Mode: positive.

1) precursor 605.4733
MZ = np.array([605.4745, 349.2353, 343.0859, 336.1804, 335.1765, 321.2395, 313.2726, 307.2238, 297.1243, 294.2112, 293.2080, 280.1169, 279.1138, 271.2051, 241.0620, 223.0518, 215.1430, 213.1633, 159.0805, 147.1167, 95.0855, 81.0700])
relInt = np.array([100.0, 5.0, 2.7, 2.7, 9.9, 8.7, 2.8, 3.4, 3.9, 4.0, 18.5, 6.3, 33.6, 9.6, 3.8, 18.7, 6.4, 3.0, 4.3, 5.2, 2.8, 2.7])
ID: Tentative composition C35H66NaO6+. This scan alone may not settle the call. Retention 9.2 min.

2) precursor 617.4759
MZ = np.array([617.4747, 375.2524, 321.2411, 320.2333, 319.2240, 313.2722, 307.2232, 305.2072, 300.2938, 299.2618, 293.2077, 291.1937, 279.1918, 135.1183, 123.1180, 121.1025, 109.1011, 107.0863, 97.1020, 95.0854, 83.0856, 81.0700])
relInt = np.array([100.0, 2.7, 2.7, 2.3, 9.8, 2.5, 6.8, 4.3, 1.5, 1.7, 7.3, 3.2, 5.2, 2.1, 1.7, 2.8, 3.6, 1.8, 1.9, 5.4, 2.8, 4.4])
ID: Tentative composition C36H66NaO6+. Retention 9.2 min.
Peak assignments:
- 617.4747: precursor
- 375.2524: C21H36NaO4+
- 319.2240: C18H32NaO3+
- 313.2722: C19H37O3+
- 307.2232: C17H32NaO3+
- 305.2072: C17H30NaO3+
- 293.2077: C16H30NaO3+
- 291.1937: C16H28NaO3+
- 279.1918: C15H28NaO3+
- 109.1011: C8H13+
- 107.0863: C8H11+
- 97.1020: C7H13+
- 95.0854: C7H11+
- 83.0856: C6H11+
- 81.0700: C6H9+

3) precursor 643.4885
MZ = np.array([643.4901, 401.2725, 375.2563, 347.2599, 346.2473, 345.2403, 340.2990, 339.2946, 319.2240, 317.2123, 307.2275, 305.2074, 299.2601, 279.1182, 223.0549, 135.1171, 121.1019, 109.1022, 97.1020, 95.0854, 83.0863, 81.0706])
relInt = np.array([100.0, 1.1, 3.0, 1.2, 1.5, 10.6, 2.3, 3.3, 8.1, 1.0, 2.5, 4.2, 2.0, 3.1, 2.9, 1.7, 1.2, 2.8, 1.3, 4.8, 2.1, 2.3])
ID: Tentative composition C38H68NaO6+. Retention 9.2 min.
Peak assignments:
- 643.4901: precursor
- 347.2599: C22H35O3+
- 345.2403: C20H34NaO3+
- 319.2240: C18H32NaO3+
- 317.2123: C20H29O3+
- 307.2275: C19H31O3+
- 305.2074: C17H30NaO3+
- 135.1171: C10H15+
- 97.1020: C7H13+
- 95.0854: C7H11+
- 83.0863: C6H11+
- 81.0706: C6H9+

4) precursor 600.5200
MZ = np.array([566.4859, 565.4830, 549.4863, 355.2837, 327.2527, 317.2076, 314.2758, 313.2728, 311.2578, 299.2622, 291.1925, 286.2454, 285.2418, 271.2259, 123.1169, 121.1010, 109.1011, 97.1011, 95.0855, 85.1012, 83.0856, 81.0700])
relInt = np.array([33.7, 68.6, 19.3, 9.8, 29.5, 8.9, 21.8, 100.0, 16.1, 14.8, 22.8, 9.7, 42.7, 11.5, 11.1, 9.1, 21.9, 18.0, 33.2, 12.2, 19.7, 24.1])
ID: Tentative composition C35H70NO6+. Retention 9.2 min.
Peak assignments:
- 565.4830: C35H65O5+ (loss of H2O + NH3)
- 355.2837: C21H39O4+
- 327.2527: C19H35O4+
- 313.2728: C19H37O3+
- 311.2578: C19H35O3+
- 299.2622: C21H33N+•
- 285.2418: C17H33O3+
- 271.2259: C16H31O3+
- 109.1011: C8H13+
- 97.1011: C7H13+
- 95.0855: C7H11+
- 85.1012: C6H13+
- 83.0856: C6H11+
- 81.0700: C6H9+

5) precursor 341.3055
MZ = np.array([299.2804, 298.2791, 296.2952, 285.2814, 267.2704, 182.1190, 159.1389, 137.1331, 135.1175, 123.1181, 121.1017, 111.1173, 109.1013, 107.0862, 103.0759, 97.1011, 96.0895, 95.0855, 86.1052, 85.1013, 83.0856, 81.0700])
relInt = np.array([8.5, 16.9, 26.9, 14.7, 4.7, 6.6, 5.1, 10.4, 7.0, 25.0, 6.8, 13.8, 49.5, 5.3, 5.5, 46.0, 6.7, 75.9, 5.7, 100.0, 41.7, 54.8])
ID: Formula candidates: C21H41O3+, score 0.86. Assuming C21H41O3+: main product ions: 159.1389 C9H19O2+, 137.1331 C10H17+, 135.1175 C10H15+, 111.1173 C8H15+, 109.1013 C8H13+, 107.0862 C8H11+, 103.0759 C5H11O2+, 97.1011 C7H13+, 95.0855 C7H11+, 85.1013 C6H13+, 83.0856 C6H11+, 81.0700 C6H9+. Retention 9.2 min.

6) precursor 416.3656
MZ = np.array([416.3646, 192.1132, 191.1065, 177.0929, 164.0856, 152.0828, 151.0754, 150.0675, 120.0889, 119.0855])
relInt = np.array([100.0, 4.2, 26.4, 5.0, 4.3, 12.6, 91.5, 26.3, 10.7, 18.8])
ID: Low-mass fragments fit 119.0855 C9H11+. Formula candidates: C24H51NO2P+, score 0.10. Retention 9.3 min.

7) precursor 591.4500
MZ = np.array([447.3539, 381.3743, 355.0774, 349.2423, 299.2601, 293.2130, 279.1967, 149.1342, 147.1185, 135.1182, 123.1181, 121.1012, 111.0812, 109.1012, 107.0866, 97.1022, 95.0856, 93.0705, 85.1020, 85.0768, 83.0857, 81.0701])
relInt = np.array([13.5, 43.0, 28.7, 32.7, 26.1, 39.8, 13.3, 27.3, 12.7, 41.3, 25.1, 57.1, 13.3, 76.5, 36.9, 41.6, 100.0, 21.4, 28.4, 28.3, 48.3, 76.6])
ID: Low-mass fragments fit 111.0812 C7H11O+, 109.1012 C8H13+, 95.0856 C7H11+, 93.0705 C7H9+, 85.0768 C4H9N2+, 83.0857 C6H11+, 81.0701 C6H9+. Retention 9.3 min.

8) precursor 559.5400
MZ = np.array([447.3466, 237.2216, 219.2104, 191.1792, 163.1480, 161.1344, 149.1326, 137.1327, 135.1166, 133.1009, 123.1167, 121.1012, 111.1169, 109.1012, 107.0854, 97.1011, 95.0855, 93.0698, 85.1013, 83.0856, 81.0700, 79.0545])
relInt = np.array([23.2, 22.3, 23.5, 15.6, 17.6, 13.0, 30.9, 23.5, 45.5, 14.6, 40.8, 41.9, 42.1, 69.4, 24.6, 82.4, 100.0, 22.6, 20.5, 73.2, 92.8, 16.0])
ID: Tentative composition C33H71N2O4+. This ion alone may not settle the call. Retention 9.3 min.
Peak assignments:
- 237.2216: C16H29O+
- 219.2104: C16H27+
- 191.1792: C14H23+
- 163.1480: C12H19+
- 149.1326: C11H17+
- 137.1327: C10H17+
- 135.1166: C10H15+
- 133.1009: C10H13+
- 111.1169: C8H15+
- 109.1012: C8H13+
- 107.0854: C8H11+
- 97.1011: C7H13+
- 95.0855: C7H11+
- 93.0698: C7H9+
- 85.1013: C6H13+
- 83.0856: C6H11+
- 81.0700: C6H9+
- 79.0545: C6H7+

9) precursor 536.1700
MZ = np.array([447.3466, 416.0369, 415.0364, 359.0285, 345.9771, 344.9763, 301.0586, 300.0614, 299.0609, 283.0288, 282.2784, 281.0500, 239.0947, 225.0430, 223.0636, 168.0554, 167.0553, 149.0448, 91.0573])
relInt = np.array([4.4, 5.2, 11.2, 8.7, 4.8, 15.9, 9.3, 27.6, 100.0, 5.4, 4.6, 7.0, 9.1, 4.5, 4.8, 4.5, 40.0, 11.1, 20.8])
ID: Reads as siloxane background ion. Retention 9.3 min.

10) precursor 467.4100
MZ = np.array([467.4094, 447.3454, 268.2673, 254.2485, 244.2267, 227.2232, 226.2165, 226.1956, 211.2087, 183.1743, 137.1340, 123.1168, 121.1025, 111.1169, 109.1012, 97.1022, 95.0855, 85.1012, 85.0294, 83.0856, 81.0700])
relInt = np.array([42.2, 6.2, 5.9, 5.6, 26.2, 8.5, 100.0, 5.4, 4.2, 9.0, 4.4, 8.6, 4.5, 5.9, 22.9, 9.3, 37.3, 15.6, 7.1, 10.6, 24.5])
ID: Low-mass fragments fit 111.1169 C8H15+, 109.1012 C8H13+, 95.0855 C7H11+, 85.1012 C6H13+, 83.0856 C6H11+, 81.0700 C6H9+. Retention 9.3 min.

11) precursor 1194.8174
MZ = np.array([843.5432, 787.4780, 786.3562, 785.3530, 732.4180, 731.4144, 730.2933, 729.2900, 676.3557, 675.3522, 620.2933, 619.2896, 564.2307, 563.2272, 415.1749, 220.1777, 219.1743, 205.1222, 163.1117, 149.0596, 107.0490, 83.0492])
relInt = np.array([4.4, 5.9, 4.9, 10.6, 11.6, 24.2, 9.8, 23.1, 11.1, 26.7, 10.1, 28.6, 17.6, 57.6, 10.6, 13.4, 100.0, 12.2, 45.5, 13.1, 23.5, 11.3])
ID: [M+NH4]+ of C73H108O12, probably Antioxidant 1010, CC(C)(C)c1cc(CCC(=O)OCC(COC(=O)CCc2cc(C(C)(C)C)c(O)c(C(C)(C)C)c2)(COC(=O)CCc2cc(C(C)(C)C)c(O)c(C(C)(C)C)c2)COC(=O)CCc2cc(C(C)(C)C)c(O)c(C(C)(C)C)c2)cc(C(C)(C)C)c1O. Retention 9.3 min.
Peak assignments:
- 787.4780: C48H67O9+
- 785.3530: C45H53O12+
- 731.4144: C44H59O9+
- 729.2900: C41H45O12+
- 675.3522: C40H51O9+
- 415.1749: C23H27O7+
- 219.1743: C15H23O+ from *Cc1cc(C(C)(C)C)c(O)c(C(C)(C)C)c1
- 205.1222: C13H17O2+
- 163.1117: C11H15O+
- 149.0596: C9H9O2+
- 107.0490: C7H7O+ hydroxybenzyl
- 83.0492: C5H7O+
Ranked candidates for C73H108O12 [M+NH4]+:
- Antioxidant 1010, CC(C)(C)c1cc(CCC(=O)OCC(COC(=O)CCc2cc(C(C)(C)C)c(O)c(C(C)(C)C)c2)(COC(=O)CCc2cc(C(C)(C)C)c(O)c(C(C)(C)C)c2)COC(=O)CCc2cc(C(C)(C)C)c(O)c(C(C)(C)C)c2)cc(C(C)(C)C)c1O: 0.84
- other: 0.16

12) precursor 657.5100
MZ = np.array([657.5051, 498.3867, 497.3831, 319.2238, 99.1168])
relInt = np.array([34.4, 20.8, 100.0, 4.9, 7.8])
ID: Tentative composition C39H70NaO6+. Retention 9.3 min.
Peak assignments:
- 657.5051: precursor
- 319.2238: C18H32NaO3+
- 99.1168: C7H15+

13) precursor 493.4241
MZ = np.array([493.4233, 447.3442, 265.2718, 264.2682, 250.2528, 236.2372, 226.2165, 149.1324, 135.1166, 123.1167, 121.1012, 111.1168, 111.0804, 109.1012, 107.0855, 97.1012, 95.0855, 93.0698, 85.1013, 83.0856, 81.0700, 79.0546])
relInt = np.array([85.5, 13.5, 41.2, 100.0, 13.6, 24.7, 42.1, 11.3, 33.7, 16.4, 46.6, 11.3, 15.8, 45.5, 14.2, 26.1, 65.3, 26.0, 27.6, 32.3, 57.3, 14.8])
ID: Composition C31H57O4+; not identified further. Likely class: Glycerolipids. Retention 9.3 min.
Peak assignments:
- 493.4233: precursor
- 149.1324: C11H17+
- 135.1166: C10H15+
- 111.1168: C8H15+
- 111.0804: C7H11O+
- 109.1012: C8H13+
- 107.0855: C8H11+
- 97.1012: C7H13+
- 95.0855: C7H11+
- 93.0698: C7H9+
- 85.1013: C6H13+
- 83.0856: C6H11+
- 81.0700: C6H9+
- 79.0546: C6H7+

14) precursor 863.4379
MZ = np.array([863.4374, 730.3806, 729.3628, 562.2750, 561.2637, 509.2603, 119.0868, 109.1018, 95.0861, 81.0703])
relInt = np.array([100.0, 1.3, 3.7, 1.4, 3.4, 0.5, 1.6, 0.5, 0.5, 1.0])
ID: Tentative composition C43H68NaO16+. This scan alone may not settle the call. Retention 9.4 min.
Peak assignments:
- 863.4374: precursor
- 730.3806: C36H58O15+•
- 509.2603: C23H41O12+
- 109.1018: C8H13+
- 95.0861: C7H11+
- 81.0703: C6H9+

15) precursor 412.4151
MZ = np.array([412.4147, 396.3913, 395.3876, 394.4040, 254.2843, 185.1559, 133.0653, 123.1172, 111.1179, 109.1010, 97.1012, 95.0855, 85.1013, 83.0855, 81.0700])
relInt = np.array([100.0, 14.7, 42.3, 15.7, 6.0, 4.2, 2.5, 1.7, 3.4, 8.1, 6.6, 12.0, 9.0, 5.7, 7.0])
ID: Ion C26H54NO2+, likely [M+H]+ of C26H53NO2; structure open. This scan alone may not settle the call. Retention 9.4 min.
Peak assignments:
- 412.4147: precursor
- 395.3876: C26H51O2+ (loss of NH3)
- 394.4040: C26H52NO+ (loss of H2O)
- 254.2843: C17H36N+ (loss of C9H18O2)
- 109.1010: C8H13+
- 97.1012: C7H13+
- 95.0855: C7H11+
- 85.1013: C6H13+
- 83.0855: C6H11+
- 81.0700: C6H9+

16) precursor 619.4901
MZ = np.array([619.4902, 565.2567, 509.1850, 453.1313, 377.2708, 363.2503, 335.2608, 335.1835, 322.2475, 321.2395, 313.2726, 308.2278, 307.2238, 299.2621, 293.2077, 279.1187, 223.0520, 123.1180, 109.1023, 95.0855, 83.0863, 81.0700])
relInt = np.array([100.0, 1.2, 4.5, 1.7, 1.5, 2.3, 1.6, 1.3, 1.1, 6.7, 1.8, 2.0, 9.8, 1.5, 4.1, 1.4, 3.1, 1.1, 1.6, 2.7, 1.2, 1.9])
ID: Tentative composition C36H68NaO6+. Retention 9.4 min.
Peak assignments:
- 619.4902: precursor
- 363.2503: C20H36NaO4+
- 335.1835: C17H28NaO5+
- 321.2395: C18H34NaO3+
- 313.2726: C19H37O3+
- 307.2238: C17H32NaO3+
- 293.2077: C16H30NaO3+
- 95.0855: C7H11+
- 83.0863: C6H11+
- 81.0700: C6H9+

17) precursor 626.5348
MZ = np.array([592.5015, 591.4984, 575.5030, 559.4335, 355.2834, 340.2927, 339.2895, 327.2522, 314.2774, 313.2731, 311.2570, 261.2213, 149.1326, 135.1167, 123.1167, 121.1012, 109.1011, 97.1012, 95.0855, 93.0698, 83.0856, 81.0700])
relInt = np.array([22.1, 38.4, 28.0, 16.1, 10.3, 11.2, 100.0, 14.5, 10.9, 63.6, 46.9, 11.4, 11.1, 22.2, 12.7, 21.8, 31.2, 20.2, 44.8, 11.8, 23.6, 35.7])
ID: Tentative composition C37H72NO6+. Retention 9.4 min.
Peak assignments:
- 591.4984: C37H67O5+ (loss of H2O + NH3)
- 355.2834: C21H39O4+
- 339.2895: C21H39O3+
- 327.2522: C19H35O4+
- 313.2731: C19H37O3+
- 311.2570: C19H35O3+
- 261.2213: C18H29O+
- 149.1326: C11H17+
- 135.1167: C10H15+
- 109.1011: C8H13+
- 97.1012: C7H13+
- 95.0855: C7H11+
- 93.0698: C7H9+
- 83.0856: C6H11+
- 81.0700: C6H9+

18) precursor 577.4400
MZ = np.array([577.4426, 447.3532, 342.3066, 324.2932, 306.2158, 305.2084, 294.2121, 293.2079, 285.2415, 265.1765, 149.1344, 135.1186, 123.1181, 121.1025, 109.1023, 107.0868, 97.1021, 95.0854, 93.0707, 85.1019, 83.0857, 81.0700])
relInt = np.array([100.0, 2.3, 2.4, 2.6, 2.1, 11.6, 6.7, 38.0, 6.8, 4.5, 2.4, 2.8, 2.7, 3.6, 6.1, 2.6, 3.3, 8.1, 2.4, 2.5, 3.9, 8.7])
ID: Low-mass fragments fit 95.0854 C7H11+, 93.0707 C7H9+, 85.1019 C6H13+, 83.0857 C6H11+, 81.0700 C6H9+. Retention 9.5 min.

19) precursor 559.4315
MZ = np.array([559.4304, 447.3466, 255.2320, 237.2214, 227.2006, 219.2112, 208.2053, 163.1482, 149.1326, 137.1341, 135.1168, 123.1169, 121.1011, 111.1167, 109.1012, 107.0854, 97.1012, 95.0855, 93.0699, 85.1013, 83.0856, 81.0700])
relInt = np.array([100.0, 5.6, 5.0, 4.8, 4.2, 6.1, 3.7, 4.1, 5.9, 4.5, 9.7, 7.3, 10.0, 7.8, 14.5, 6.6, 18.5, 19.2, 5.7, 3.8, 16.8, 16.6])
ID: Ion C33H60NaO5+, likely [M+Na]+ of C33H60O5; structure open. Likely class: Glycerolipids. Retention 9.5 min.
Peak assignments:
- 559.4304: precursor
- 255.2320: C16H31O2+
- 237.2214: C16H29O+
- 227.2006: C14H27O2+
- 219.2112: C16H27+
- 163.1482: C12H19+
- 149.1326: C11H17+
- 135.1168: C10H15+
- 111.1167: C8H15+
- 109.1012: C8H13+
- 107.0854: C8H11+
- 97.1012: C7H13+
- 95.0855: C7H11+
- 93.0699: C7H9+
- 85.1013: C6H13+
- 83.0856: C6H11+
- 81.0700: C6H9+

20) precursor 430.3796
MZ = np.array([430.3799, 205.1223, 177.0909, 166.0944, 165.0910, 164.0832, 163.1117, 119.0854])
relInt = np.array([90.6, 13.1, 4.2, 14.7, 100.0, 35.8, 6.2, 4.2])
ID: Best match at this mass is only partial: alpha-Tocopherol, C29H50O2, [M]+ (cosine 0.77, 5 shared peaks). Retention 9.5 min.

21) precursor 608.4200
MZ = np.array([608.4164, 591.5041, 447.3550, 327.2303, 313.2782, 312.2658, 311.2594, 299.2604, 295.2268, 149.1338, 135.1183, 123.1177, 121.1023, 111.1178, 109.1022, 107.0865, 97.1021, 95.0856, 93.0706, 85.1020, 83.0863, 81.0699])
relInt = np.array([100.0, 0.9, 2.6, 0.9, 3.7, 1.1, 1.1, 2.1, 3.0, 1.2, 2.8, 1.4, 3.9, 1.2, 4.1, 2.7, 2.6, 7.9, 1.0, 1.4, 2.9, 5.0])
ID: Ion C36H60NNaO3P+, likely [M+Na]+ of C36H60NO3P; structure open. Likely class: Benzene and substituted derivatives. This ion alone may not settle the call. Retention 9.5 min.
Peak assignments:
- 608.4164: precursor
- 312.2658: C20H35NNa+
- 299.2604: C21H33N+•
- 111.1178: C8H15+
- 107.0865: C8H11+
- 97.1021: C7H13+
- 95.0856: C7H11+
- 93.0706: C7H9+
- 85.1020: C6H13+
- 83.0863: C6H11+
- 81.0699: C6H9+

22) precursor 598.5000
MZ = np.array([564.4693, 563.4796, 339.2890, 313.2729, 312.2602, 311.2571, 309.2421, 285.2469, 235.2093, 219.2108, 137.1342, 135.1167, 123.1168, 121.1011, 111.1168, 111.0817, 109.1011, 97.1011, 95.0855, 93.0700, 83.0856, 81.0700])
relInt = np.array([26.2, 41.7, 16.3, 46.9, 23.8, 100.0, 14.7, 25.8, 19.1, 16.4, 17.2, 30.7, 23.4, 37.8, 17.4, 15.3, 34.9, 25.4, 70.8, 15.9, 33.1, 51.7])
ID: Low-mass fragments fit 135.1167 C10H15+, 111.1168 C8H15+, 109.1011 C8H13+, 97.1011 C7H13+, 95.0855 C7H11+, 93.0700 C7H9+, 83.0856 C6H11+, 81.0700 C6H9+. Retention 9.5 min.

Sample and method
The study covers: Homo sapiens, Propionibacterium acnes
Instrument: Q Exactive
Preparation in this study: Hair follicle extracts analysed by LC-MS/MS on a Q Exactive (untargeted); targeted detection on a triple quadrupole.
Data set: hair follicles propimycin detection
Tags: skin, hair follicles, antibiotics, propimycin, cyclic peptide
